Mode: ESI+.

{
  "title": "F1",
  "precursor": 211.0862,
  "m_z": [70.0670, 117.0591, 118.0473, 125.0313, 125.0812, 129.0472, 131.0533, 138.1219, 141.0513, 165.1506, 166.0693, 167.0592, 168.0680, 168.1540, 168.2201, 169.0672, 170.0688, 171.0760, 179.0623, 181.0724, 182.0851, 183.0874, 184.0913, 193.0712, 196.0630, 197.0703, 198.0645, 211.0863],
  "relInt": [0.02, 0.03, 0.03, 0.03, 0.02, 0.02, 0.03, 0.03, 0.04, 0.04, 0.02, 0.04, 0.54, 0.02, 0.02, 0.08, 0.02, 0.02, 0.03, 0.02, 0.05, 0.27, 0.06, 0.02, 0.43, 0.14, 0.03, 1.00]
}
Likely Pyocyanin, C[n+]1c2ccccc2nc2c([O-])cccc21 (C13H10N2O, [M+H]+). RT = 1.7 min.
Structure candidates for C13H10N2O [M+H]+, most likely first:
  Pyocyanin, C[n+]1c2ccccc2nc2c([O-])cccc21, p=0.88
  something else, p=0.12
Annotated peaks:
  167.0592 = C11H7N2+ (loss of C2H4O)
  179.0623 = C12H7N2+ (loss of CH4O)
  197.0703 = C12H9N2O+ (loss of CH2)
  211.0863 = precursor

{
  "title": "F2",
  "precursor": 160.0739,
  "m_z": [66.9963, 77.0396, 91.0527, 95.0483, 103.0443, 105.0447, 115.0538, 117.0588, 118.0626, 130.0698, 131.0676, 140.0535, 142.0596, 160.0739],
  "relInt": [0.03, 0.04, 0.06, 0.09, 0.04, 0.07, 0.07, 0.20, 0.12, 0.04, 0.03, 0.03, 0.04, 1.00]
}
Likely formula C10H9NO ([M+H]+, ion C10H10NO+). RT = 2.0 min.
Structure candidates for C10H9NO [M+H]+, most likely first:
  Hydroxymethylquinoline, Cc1cc(O)c2ccccc2n1, p=0.13
  something else, p=0.87
Annotated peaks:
  77.0396 = C6H5+ (loss of C4H5NO)
  91.0527 = C7H7+ (loss of C3H3NO)
  95.0483 = C6H7O+ (loss of C4H3N)
  115.0538 = C9H7+ (loss of CH3NO)
  160.0739 = precursor

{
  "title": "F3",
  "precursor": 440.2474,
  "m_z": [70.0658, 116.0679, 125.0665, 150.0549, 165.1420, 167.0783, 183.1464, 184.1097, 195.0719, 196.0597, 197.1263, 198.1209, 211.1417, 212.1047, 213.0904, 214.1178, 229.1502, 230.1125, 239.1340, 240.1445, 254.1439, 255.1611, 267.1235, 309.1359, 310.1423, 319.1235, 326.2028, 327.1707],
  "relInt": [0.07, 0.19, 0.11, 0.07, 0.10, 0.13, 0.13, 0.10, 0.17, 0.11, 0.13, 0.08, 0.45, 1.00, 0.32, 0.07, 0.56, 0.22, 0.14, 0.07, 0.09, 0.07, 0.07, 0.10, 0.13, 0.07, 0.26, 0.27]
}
Likely formula C20H33N5O6 ([M+H]+, ion C20H34N5O6+). A better scan would help confirm this. RT = 2.0 min.
Annotated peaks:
  70.0658 = C4H8N+
  150.0549 = C8H8NO2+
  195.0719 = C4H11N4O5+
  213.0904 = C14H13O2+
  214.1178 = C9H16N3O3+
  230.1125 = C9H16N3O4+
  239.1340 = C7H19N4O5+
  254.1439 = C7H20N5O5+ (loss of C13H14O)
  255.1611 = C14H23O4+ (loss of C6H11N5O2)
  267.1235 = C14H19O5+ (loss of C6H15N5O)
  326.2028 = C11H28N5O6+ (loss of C9H6)
  327.1707 = C19H23N2O3+ (loss of CH11N3O3)

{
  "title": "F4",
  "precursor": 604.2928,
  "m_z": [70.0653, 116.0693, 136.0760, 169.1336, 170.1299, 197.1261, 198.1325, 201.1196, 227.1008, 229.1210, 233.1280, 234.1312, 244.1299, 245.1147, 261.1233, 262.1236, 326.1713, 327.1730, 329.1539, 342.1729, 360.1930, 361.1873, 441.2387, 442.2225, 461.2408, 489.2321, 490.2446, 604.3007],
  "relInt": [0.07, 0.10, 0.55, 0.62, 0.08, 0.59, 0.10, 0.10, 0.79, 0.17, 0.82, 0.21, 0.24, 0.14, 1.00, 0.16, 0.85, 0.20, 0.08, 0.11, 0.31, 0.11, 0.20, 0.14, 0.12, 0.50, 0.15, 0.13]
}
[M+H]+ of C29H41N5O9; probably beta-casochemotide-1, CC(C)C(NC(=O)C1CCCN1C(=O)C(N)Cc1ccc(O)cc1)C(=O)NC(CCC(=O)O)C(=O)N1CCCC1C(=O)O or a near isomer. RT = 2.2 min.
Structure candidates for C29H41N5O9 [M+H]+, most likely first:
  beta-casochemotide-1, CC(C)C(NC(=O)C1CCCN1C(=O)C(N)Cc1ccc(O)cc1)C(=O)NC(CCC(=O)O)C(=O)N1CCCC1C(=O)O, p=0.72
  something else, p=0.28
Annotated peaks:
  70.0653 = C4H8N+
  136.0760 = C8H10NO+
  169.1336 = C9H17N2O+
  170.1299 = C8H16N3O+
  198.1325 = C8H16N5O+
  229.1210 = C15H17O2+
  233.1280 = C13H17N2O2+
  244.1299 = C10H18N3O4+
  261.1233 = C14H17N2O3+
  262.1236 = C18H16NO+
  489.2321 = C24H33N4O7+ (loss of C5H9NO2)
  604.3007 = precursor

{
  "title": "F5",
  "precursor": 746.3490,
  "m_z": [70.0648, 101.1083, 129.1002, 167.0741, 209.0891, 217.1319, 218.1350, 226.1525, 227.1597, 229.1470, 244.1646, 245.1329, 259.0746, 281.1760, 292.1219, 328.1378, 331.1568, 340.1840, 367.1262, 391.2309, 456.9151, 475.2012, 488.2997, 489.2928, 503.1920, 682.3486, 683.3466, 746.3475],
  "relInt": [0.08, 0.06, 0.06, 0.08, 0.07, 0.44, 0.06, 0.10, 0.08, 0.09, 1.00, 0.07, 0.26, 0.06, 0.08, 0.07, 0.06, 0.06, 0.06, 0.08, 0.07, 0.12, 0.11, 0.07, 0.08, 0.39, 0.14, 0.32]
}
Likely formula C35H51N7O9S ([M+H]+, ion C35H52N7O9S+). A better scan would help confirm this. RT = 2.2 min.
Structure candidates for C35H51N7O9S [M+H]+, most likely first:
  CS(=O)CCC(NC(=O)C1CCC(=O)N1)C(=O)N1CCCC1C(=O)NC(Cc1ccccc1)C(=O)N1CCCC1C(=O)NC(CCCCN)C(=O)O (in silico), p=0.14
  something else, p=0.86
Annotated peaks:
  70.0648 = C4H8N+
  101.1083 = C5H13N2+
  167.0741 = C6H15O3S+
  209.0891 = C5H13N4O5+
  244.1646 = C11H22N3O3+
  746.3475 = precursor

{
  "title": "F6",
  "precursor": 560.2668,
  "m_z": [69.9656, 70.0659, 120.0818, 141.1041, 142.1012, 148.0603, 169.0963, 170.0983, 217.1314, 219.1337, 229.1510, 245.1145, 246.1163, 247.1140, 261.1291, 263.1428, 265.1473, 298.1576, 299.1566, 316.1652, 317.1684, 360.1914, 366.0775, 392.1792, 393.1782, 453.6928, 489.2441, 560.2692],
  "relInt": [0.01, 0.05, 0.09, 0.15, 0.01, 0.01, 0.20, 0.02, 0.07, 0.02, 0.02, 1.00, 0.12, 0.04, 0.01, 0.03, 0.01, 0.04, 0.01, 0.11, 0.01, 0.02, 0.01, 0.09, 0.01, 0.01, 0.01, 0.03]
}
[M+H]+ of C27H37N5O8; probably CC(N)C(=O)N1CCCC1C(=O)NC(Cc1ccccc1)C(=O)N1CCCC1C(=O)NC(CCC(=O)O)C(=O)O or a near isomer. RT = 2.3 min.
Structure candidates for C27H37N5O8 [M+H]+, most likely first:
  CC(N)C(=O)N1CCCC1C(=O)NC(Cc1ccccc1)C(=O)N1CCCC1C(=O)NC(CCC(=O)O)C(=O)O, p=0.77
  something else, p=0.23
Annotated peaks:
  70.0659 = C4H8N+
  120.0818 = C8H10N+
  141.1041 = C7H13N2O+
  169.0963 = C8H13N2O2+
  560.2692 = precursor

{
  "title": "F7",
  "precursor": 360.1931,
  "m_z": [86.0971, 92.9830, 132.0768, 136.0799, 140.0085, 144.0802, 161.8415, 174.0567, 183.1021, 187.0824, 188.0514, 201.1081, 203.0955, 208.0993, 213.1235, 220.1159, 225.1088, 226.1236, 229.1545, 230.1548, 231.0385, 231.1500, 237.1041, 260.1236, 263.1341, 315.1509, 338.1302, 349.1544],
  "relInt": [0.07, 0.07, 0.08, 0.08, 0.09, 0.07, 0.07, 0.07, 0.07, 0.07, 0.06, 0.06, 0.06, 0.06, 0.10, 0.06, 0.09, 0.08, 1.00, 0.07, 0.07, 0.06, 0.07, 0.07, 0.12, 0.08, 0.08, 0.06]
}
Ion formula probably C16H30N3O4S+. A better scan would help confirm this. RT = 2.4 min.
Structure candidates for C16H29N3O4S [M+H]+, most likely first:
  Met-Pro-Ile, CCC(C)C(NC(=O)C1CCCN1C(=O)C(N)CCSC)C(=O)O, p=0.25
  Met-Pro-Leu, CSCCC(N)C(=O)N1CCCC1C(=O)NC(CC(C)C)C(=O)O, p=0.07
  something else, p=0.68
Annotated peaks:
  86.0971 = C5H12N+
  132.0768 = C4H10N3O2+
  136.0799 = C5H14NOS+
  140.0085 = C4H2N3O3+
  144.0802 = C10H10N+
  183.1021 = C10H15O3+ (loss of C6H15N3OS)
  208.0993 = C8H18NO3S+ (loss of C8H12N2O)
  213.1235 = C10H17N2O3+ (loss of C6H13NOS)
  220.1159 = C13H18NS+ (loss of C3H12N2O4)
  229.1545 = C11H21N2O3+ (loss of C5H9NOS)
  260.1236 = C14H18N3S+ (loss of C2H12O4)

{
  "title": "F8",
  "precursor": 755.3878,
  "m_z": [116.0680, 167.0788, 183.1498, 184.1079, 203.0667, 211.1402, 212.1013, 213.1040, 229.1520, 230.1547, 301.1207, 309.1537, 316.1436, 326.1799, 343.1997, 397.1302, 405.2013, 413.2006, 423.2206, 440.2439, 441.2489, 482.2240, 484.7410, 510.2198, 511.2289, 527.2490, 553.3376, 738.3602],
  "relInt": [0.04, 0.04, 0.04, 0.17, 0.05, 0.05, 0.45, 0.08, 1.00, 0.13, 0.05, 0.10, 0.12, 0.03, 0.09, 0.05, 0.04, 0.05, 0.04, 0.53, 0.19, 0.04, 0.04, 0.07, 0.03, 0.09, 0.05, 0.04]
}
Likely formula C33H54N8O12 ([M+H]+, ion C33H55N8O12+). RT = 2.5 min.
Annotated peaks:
  184.1079 = C8H14N3O2+

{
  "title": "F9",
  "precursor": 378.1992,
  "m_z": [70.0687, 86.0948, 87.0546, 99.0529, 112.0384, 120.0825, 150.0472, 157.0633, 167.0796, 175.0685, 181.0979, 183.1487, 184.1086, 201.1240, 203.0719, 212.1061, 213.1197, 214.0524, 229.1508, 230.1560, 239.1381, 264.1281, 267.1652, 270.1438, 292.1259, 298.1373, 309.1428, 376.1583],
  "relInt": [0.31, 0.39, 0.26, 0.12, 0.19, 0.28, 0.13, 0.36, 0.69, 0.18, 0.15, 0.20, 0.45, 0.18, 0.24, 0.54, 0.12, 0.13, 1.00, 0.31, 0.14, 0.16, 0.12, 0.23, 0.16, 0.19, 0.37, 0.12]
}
Probably not a sample metabolite as such: magnesium adduct ion, MgC18H30N2O5+. RT = 2.5 min

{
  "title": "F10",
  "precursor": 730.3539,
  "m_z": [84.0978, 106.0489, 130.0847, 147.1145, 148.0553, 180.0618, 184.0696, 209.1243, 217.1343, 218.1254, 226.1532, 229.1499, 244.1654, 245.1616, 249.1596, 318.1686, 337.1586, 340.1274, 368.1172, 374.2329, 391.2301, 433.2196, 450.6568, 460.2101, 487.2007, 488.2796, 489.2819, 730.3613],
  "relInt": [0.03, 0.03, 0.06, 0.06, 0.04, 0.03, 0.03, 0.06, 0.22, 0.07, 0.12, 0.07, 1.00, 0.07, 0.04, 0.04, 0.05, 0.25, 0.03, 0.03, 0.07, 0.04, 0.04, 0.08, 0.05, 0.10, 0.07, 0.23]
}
Likely formula C35H51N7O8S ([M+H]+, ion C35H52N7O8S+). A better scan would help confirm this. RT = 2.6 min.
Structure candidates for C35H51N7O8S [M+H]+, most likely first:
  CSCCC(NC(=O)C1CCC(=O)N1)C(=O)N1CCCC1C(=O)NC(Cc1ccccc1)C(=O)N1CCCC1C(=O)NC(CCCCN)C(=O)O (in silico), p=0.20
  something else, p=0.80
Annotated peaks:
  147.1145 = C6H15N2O2+
  209.1243 = C6H17N4O4+
  218.1254 = C7H16N5O3+
  229.1499 = C10H21N4S+
  244.1654 = C11H22N3O3+
  245.1616 = C10H21N4O3+
  249.1596 = C14H21N2O2+
  730.3613 = precursor

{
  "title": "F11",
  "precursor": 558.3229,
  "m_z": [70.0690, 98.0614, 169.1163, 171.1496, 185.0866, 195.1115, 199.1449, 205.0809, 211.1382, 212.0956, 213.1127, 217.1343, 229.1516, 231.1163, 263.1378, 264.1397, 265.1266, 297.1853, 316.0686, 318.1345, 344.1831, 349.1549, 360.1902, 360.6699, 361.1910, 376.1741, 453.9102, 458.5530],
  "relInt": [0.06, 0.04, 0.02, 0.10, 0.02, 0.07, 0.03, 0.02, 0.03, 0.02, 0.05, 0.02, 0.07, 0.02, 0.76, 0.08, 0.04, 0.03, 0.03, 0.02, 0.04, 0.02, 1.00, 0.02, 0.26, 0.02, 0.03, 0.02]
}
[M+H]+ of C29H43N5O6; probably CC(C)C(N)C(=O)NC(C(=O)N1CCCC1C(=O)N1CCCC1C(=O)NC(Cc1ccccc1)C(=O)O)C(C)C or a near isomer. RT = 2.6 min.
Structure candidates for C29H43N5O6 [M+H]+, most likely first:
  CC(C)C(N)C(=O)NC(C(=O)N1CCCC1C(=O)N1CCCC1C(=O)NC(Cc1ccccc1)C(=O)O)C(C)C, p=0.76
  something else, p=0.24
Annotated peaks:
  98.0614 = C5H8NO+
  171.1496 = C9H19N2O+
  195.1115 = C10H15N2O2+

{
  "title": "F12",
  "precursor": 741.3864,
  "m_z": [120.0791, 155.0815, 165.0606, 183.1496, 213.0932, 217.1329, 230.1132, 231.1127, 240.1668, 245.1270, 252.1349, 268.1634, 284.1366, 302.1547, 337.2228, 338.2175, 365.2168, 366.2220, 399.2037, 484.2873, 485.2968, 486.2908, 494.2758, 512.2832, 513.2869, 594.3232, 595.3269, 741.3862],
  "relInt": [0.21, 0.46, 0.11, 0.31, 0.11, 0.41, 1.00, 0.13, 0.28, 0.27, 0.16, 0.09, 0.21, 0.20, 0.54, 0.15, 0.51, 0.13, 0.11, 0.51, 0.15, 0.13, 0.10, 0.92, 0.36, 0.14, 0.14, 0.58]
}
[M+H]+ of C36H52N8O9; a weak lead is CCC(C)C(NC(=O)C1CCCN1C(=O)CNC(=O)C1CCCN1C(=O)C(N)Cc1ccccc1)C(=O)N1CCCC1C(=O)NC(CC(N)=O)C(=O)O or something close to it. RT = 2.6 min.
Structure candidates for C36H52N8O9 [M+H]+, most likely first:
  CCC(C)C(NC(=O)C1CCCN1C(=O)CNC(=O)C1CCCN1C(=O)C(N)Cc1ccccc1)C(=O)N1CCCC1C(=O)NC(CC(N)=O)C(=O)O, p=0.52
  CC(C)CC(NC(=O)C1CCCN1C(=O)CNC(=O)C1CCCN1C(=O)C(N)Cc1ccccc1)C(=O)N1CCCC1C(=O)NC(CC(N)=O)C(=O)O (in silico), p=0.03
  something else, p=0.45
Annotated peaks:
  120.0791 = C8H10N+
  155.0815 = C7H11N2O2+
  183.1496 = C10H19N2O+
  217.1329 = C13H17N2O+
  240.1668 = C7H22N5O4+
  252.1349 = C12H18N3O3+
  741.3862 = precursor

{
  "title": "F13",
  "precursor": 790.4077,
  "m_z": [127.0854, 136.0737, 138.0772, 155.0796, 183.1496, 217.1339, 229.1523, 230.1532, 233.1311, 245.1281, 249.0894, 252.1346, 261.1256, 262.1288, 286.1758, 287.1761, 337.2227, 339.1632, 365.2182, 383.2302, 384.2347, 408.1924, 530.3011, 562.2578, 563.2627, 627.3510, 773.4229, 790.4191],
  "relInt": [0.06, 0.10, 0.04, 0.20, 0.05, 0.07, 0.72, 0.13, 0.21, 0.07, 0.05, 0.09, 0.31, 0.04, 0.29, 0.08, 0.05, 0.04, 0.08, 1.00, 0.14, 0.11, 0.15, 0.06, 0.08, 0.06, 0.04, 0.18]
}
[M+H]+ of C41H55N7O9; probably CCC(C)C(NC(=O)C1CCCN1C(=O)CNC(=O)C1CCCN1C(=O)C(Cc1ccccc1)NC(=O)C1CCCN1C(=O)C(N)Cc1ccc(O)cc1)C(=O)O or a near isomer. RT = 2.9 min.
Structure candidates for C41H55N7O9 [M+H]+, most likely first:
  CCC(C)C(NC(=O)C1CCCN1C(=O)CNC(=O)C1CCCN1C(=O)C(Cc1ccccc1)NC(=O)C1CCCN1C(=O)C(N)Cc1ccc(O)cc1)C(=O)O, p=0.71
  something else, p=0.29
Annotated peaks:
  183.1496 = C10H19N2O+
  217.1339 = C13H17N2O+
  229.1523 = C11H21N2O3+
  245.1281 = C14H17N2O2+
  252.1346 = C12H18N3O3+
  790.4191 = precursor

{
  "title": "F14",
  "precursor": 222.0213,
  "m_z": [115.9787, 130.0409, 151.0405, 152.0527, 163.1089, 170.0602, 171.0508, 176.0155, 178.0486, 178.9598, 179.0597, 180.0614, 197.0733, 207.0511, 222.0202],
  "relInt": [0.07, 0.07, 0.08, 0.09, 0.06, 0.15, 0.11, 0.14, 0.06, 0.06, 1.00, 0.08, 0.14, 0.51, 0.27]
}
Ion formula probably C10H8NO3S+. A better scan would help confirm this. Much of the strong signal is not assigned to this ion. RT = 3.3 min

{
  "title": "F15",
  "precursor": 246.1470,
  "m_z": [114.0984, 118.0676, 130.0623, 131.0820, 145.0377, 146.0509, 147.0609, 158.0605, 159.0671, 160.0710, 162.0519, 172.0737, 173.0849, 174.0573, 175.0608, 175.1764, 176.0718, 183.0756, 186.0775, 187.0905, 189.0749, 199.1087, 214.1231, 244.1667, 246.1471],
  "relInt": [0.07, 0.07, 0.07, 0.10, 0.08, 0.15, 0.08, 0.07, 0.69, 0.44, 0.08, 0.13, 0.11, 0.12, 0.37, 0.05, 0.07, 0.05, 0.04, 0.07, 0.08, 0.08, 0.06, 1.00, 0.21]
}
Likely formula C15H19NO2 ([M+H]+, ion C15H20NO2+). RT = 3.6 min

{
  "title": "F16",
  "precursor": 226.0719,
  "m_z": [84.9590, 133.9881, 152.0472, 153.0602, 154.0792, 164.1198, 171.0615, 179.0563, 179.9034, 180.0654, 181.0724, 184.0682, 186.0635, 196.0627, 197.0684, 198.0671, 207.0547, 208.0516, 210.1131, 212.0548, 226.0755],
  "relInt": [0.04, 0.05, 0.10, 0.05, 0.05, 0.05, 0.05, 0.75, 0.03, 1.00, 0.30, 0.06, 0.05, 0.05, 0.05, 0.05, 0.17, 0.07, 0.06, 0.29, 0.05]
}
Ion formula probably C13H9N2O2+. What was isolated is the M+1 isotope of that ion. RT = 3.7 min

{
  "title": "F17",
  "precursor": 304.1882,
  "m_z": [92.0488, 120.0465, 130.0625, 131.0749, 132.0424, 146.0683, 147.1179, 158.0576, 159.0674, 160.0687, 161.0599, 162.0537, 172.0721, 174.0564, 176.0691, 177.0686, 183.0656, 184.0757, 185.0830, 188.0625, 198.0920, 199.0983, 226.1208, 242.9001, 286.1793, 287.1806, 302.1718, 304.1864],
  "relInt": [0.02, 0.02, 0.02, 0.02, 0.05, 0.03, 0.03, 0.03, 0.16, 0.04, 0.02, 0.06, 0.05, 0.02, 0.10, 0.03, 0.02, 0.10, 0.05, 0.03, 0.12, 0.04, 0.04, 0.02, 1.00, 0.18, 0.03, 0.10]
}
Ion formula probably C18H26NO3+. RT = 3.9 min.
Annotated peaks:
  162.0537 = C9H8NO2+ (loss of C9H18O)
  176.0691 = C10H10NO2+ (loss of C8H16O)
  226.1208 = C15H16NO+ (loss of C3H10O2)
  286.1793 = C18H24NO2+ (loss of H2O)

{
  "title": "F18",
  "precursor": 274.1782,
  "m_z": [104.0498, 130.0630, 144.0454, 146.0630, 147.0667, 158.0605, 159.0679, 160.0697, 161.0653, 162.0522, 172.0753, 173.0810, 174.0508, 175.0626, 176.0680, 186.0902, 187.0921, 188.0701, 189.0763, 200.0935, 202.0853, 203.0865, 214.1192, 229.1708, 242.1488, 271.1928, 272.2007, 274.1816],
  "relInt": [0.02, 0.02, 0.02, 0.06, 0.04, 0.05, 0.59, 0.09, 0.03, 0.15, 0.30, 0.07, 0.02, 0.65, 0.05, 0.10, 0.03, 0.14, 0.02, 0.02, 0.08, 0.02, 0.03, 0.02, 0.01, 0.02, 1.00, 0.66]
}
Likely formula C17H23NO2 ([M+H]+, ion C17H24NO2+). RT = 4.2 min.
Structure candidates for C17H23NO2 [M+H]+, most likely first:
  1-hydroxy-2-octylquinolin-4-one, CCCCCCCCc1cc(=O)c2ccccc2n1O, p=0.11
  3-hydroxy-2-octyl-1H-quinolin-4-one, CCCCCCCCc1nc2ccccc2c(O)c1O (in silico), p=0.11
  2-heptyl-1-methoxy-4(1H)-quinolinone, CCCCCCCc1cc(=O)c2ccccc2n1OC, p=0.07
  CCCCCCCc1[nH]c2ccccc2c(=O)c1OC (in silico), p=0.03
  something else, p=0.68
Annotated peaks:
  158.0605 = C10H8NO+ (loss of C7H16O)
  172.0753 = C11H10NO+ (loss of C6H14O)
  186.0902 = C12H12NO+ (loss of C5H12O)
  188.0701 = C11H10NO2+ (loss of C6H14)
  202.0853 = C12H12NO2+ (loss of C5H12)
  274.1816 = precursor

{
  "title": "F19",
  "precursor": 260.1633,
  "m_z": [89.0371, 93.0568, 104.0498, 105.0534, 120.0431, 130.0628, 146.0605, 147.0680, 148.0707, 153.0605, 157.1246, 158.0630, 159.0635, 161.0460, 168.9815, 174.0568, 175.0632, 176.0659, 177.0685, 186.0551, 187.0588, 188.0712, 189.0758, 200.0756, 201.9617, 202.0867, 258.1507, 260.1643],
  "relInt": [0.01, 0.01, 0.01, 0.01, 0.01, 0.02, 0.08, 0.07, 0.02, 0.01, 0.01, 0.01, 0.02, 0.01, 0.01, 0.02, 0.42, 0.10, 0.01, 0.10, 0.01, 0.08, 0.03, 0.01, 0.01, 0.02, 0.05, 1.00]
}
Likely formula C16H21NO2 ([M+H]+, ion C16H22NO2+). RT = 4.4 min.
Structure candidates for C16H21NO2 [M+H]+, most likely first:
  2-heptyl-3-hydroxy-4(1H)-Quinolone, CCCCCCCc1nc2ccccc2c(O)c1O, p=0.18
  something else, p=0.82
Annotated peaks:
  146.0605 = C9H8NO+ (loss of C7H14O)
  188.0712 = C11H10NO2+ (loss of C5H12)
  202.0867 = C12H12NO2+ (loss of C4H10)
  260.1643 = precursor

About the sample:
Source: Pseudomonas aeruginosa
Mass spectrometer: microTOF LC
Genotype: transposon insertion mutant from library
Strain: PA14
Extract: ethyl acetate/methanol
Project: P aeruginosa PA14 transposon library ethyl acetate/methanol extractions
Tags: proteomics
Accession: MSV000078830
